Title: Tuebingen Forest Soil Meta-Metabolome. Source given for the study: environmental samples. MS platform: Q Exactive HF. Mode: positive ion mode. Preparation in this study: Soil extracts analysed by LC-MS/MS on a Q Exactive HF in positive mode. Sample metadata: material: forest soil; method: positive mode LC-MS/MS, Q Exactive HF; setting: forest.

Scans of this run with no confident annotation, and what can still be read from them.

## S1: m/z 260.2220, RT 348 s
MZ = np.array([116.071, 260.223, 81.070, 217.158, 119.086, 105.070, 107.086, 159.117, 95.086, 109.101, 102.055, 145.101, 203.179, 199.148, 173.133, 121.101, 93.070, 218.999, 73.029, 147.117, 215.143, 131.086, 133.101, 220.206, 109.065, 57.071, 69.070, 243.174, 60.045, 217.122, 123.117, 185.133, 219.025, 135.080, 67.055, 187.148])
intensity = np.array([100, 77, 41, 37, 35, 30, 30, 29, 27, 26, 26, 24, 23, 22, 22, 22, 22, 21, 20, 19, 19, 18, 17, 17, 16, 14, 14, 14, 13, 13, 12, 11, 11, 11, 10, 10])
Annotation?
Tentative composition C14H30NO3+. Confidence 0.78.
Peak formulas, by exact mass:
- 260.223: precursor
- 135.080: C9H11O+
- 123.117: C9H15+
- 119.086: C9H11+
- 116.071: C5H10NO2+
- 109.101: C8H13+
- 109.065: C7H9O+
- 107.086: C8H11+
- 105.070: C8H9+
- 102.055: C4H8NO2+
- 95.086: C7H11+
- 93.070: C7H9+
- 81.070: C6H9+
- 73.029: C3H5O2+
- 69.070: C5H9+
- 67.055: C5H7+
- 60.045: C2H6NO+
- 57.071: C4H9+

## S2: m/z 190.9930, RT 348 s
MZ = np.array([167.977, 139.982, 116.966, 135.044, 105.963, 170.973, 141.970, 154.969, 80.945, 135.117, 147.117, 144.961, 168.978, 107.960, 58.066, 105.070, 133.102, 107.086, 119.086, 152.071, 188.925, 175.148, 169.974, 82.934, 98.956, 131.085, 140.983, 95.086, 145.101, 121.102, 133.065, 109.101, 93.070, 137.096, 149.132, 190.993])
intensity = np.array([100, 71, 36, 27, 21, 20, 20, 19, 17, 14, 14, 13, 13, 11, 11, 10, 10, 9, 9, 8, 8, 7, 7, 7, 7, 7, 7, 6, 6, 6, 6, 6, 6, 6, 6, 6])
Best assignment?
Likely inorganic or metal-containing ion. Confidence 0.80.

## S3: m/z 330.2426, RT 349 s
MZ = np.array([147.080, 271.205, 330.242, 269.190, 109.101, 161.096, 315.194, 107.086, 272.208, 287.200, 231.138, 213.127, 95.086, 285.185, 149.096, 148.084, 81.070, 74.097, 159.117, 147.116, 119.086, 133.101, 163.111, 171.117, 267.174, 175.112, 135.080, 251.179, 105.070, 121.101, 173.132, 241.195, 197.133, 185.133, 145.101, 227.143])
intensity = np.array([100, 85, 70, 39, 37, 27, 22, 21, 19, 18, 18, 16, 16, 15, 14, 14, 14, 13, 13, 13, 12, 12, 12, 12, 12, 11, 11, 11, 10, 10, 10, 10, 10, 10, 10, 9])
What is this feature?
Tentative composition C21H32NO2+. Confidence 0.65.
Peak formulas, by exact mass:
- 330.242: precursor
- 287.200: C19H27O2+
- 285.185: C19H25O2+
- 271.205: C19H27O+
- 269.190: C19H25O+
- 267.174: C19H23O+
- 251.179: C19H23+
- 241.195: C18H25+
- 231.138: C15H19O2+
- 227.143: C16H19O+
- 213.127: C15H17O+
- 197.133: C15H17+
- 185.133: C14H17+
- 175.112: C12H15O+
- 163.111: C11H15O+
- 161.096: C11H13O+
- 147.080: C10H11O+
- 135.080: C9H11O+
- 119.086: C9H11+
- 109.101: C8H13+
- 107.086: C8H11+
- 105.070: C8H9+
- 95.086: C7H11+
- 81.070: C6H9+
- 74.097: C4H12N+

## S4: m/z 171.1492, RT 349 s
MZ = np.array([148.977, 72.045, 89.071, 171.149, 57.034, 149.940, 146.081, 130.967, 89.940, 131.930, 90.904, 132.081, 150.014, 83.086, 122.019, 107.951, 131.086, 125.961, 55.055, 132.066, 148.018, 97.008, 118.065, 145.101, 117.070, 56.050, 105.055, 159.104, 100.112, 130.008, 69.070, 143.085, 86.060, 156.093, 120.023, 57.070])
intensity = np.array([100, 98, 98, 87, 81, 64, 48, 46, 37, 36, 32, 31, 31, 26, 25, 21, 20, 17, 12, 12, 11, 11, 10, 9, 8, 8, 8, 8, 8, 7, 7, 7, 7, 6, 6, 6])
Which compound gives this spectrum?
Ion C9H19N2O+, likely [M+H]+ of C9H18N2O; structure open. Some main peaks are unassigned, so the spectrum may be mixed.

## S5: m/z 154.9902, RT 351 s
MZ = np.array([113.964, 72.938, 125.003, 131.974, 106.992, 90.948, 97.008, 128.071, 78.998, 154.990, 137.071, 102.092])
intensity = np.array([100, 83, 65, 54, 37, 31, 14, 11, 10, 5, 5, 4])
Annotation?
Likely iron adduct ion: FeC4H7N2O+. Confidence 0.90.

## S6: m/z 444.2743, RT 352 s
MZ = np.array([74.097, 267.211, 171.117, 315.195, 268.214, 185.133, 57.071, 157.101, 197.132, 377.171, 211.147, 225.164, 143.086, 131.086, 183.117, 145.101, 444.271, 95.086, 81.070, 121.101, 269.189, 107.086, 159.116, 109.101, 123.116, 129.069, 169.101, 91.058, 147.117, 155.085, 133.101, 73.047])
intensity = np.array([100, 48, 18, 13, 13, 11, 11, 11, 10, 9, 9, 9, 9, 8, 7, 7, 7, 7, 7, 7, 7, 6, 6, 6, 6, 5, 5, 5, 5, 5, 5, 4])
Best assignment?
Tentative composition C26H38NO5+. A better scan would help confirm this. Confidence 0.77.
Peak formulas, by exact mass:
- 444.271: precursor
- 315.195: C20H27O3+
- 267.211: C20H27+
- 225.164: C17H21+
- 211.147: C16H19+
- 197.132: C15H17+
- 185.133: C14H17+
- 183.117: C14H15+
- 169.101: C13H13+
- 157.101: C12H13+
- 155.085: C12H11+
- 143.086: C11H11+
- 129.069: C10H9+
- 123.116: C9H15+
- 109.101: C8H13+
- 107.086: C8H11+
- 95.086: C7H11+
- 81.070: C6H9+
- 74.097: C4H12N+
- 57.071: C4H9+

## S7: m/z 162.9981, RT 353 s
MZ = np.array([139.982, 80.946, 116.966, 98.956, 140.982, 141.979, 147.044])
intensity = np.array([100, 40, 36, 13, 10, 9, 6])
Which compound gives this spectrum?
Likely inorganic or metal-containing ion. Confidence 0.80.

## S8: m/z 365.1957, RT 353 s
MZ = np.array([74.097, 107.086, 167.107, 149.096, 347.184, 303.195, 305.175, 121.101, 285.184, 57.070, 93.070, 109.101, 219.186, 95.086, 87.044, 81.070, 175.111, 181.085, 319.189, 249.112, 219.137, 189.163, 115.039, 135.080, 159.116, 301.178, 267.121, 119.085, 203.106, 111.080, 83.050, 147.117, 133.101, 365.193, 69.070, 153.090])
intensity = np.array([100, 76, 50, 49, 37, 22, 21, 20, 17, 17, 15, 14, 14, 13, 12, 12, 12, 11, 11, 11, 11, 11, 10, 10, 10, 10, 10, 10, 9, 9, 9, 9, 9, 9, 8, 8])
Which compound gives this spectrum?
Ion C20H29O6+, likely [M+H]+ of C20H28O6; structure open. Confidence 0.89.
Peak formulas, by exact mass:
- 365.193: precursor
- 305.175: C18H25O4+
- 303.195: C19H27O3+
- 285.184: C19H25O2+
- 249.112: C14H17O4+
- 219.137: C14H19O2+
- 203.106: C13H15O2+
- 189.163: C14H21+
- 181.085: C10H13O3+
- 175.111: C12H15O+
- 167.107: C10H15O2+
- 153.090: C9H13O2+
- 135.080: C9H11O+
- 119.085: C9H11+
- 115.039: C5H7O3+
- 111.080: C7H11O+
- 109.101: C8H13+
- 107.086: C8H11+
- 95.086: C7H11+
- 93.070: C7H9+
- 87.044: C4H7O2+
- 83.050: C5H7O+
- 81.070: C6H9+
- 69.070: C5H9+
- 57.070: C4H9+

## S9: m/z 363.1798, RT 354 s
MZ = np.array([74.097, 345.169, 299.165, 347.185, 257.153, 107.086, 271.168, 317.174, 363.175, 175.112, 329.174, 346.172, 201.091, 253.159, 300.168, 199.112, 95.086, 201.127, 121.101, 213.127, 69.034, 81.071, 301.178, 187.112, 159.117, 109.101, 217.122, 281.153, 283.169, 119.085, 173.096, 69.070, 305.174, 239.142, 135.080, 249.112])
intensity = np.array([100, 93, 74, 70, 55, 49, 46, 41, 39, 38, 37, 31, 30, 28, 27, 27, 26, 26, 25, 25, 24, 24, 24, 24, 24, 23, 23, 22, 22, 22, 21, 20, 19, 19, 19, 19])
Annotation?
Ion C20H27O6+, likely [M+H]+ of C20H26O6; structure open. Confidence 0.94.
Peak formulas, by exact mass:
- 345.169: C20H25O5+
- 317.174: C19H25O4+
- 299.165: C19H23O3+
- 283.169: C19H23O2+
- 257.153: C17H21O2+
- 253.159: C18H21O+
- 249.112: C14H17O4+
- 239.142: C17H19O+
- 217.122: C14H17O2+
- 213.127: C15H17O+
- 201.127: C14H17O+
- 201.091: C13H13O2+
- 199.112: C14H15O+
- 187.112: C13H15O+
- 175.112: C12H15O+
- 173.096: C12H13O+
- 135.080: C9H11O+
- 119.085: C9H11+
- 109.101: C8H13+
- 107.086: C8H11+
- 95.086: C7H11+
- 81.071: C6H9+
- 69.070: C5H9+
- 69.034: C4H5O+

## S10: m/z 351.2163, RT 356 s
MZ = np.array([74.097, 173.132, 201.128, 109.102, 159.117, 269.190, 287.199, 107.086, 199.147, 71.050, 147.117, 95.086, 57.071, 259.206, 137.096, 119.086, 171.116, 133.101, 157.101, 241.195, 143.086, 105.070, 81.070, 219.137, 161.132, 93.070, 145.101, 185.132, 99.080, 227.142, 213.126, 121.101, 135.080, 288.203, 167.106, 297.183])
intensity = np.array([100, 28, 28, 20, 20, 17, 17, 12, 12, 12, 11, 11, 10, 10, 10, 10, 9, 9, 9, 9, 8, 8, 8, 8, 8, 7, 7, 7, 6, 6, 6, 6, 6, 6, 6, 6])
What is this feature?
Ion C20H31O5+, likely [M+H]+ of C20H30O5; structure open. Confidence 0.96.
Peak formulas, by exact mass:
- 269.190: C19H25O+
- 259.206: C18H27O+
- 241.195: C18H25+
- 201.128: C14H17O+
- 199.147: C15H19+
- 167.106: C10H15O2+
- 161.132: C12H17+
- 157.101: C12H13+
- 143.086: C11H11+
- 137.096: C9H13O+
- 135.080: C9H11O+
- 119.086: C9H11+
- 109.102: C8H13+
- 107.086: C8H11+
- 105.070: C8H9+
- 99.080: C6H11O+
- 95.086: C7H11+
- 93.070: C7H9+
- 81.070: C6H9+
- 71.050: C4H7O+
- 57.071: C4H9+

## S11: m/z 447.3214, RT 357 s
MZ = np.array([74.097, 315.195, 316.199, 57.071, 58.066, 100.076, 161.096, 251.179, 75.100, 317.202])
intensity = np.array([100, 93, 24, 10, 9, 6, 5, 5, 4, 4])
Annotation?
Tentative formulas, best first: C26H43N2O4+ (59% of fragment height). Top candidate: [M+H]+ of C26H42N2O4. Under C26H43N2O4+: assigned ions: 315.195 C20H27O3+, 161.096 C11H13O+, 100.076 C5H10NO+, 74.097 C4H12N+, 58.066 C3H8N+, 57.071 C4H9+.

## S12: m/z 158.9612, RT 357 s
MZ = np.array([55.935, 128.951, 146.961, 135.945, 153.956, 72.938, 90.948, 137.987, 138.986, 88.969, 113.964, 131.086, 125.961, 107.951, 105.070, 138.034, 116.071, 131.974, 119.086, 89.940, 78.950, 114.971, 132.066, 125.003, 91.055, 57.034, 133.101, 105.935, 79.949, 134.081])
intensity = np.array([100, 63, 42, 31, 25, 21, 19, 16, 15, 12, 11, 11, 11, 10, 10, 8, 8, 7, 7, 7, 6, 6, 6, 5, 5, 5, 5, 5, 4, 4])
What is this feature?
Likely inorganic or metal-containing ion. Confidence 0.80.

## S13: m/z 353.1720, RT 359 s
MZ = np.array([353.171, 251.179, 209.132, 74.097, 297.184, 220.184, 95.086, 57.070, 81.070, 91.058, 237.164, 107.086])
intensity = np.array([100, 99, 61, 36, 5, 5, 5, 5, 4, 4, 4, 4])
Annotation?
Ion C20H26NaO4+, likely [M+Na]+ of C20H26O4; structure open. A better scan would help confirm this. Confidence 0.90.
Peak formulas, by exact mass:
- 353.171: precursor
- 251.179: C19H23+
- 237.164: C18H21+
- 209.132: C16H17+
- 107.086: C8H11+
- 95.086: C7H11+
- 81.070: C6H9+
- 57.070: C4H9+

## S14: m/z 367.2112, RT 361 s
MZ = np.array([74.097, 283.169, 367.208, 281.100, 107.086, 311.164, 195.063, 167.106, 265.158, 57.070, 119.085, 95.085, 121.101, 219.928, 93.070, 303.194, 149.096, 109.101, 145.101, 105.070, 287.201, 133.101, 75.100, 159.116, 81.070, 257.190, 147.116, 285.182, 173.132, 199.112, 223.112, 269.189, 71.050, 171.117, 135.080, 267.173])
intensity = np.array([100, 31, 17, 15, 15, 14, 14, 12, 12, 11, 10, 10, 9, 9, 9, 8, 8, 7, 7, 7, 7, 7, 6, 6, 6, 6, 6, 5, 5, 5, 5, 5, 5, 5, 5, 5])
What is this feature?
Ion C20H31O6+, likely [M+H]+ of C20H30O6; structure open.

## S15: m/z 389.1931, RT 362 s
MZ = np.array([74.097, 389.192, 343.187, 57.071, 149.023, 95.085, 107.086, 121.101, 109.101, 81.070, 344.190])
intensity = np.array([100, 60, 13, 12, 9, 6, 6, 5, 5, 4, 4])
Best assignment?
Ion C20H30NaO6+, likely [M+Na]+ of C20H30O6; structure open. Some main peaks are unassigned, so the spectrum may be mixed.

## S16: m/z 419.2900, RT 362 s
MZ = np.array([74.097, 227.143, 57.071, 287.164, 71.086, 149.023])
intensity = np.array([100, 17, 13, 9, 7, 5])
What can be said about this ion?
Tentative composition C24H39N2O4+. Confidence 0.58.
Peak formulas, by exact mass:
- 287.164: C18H23O3+
- 227.143: C16H19O+
- 149.023: C8H5O3+
- 74.097: C4H12N+
- 71.086: C5H11+
- 57.071: C4H9+
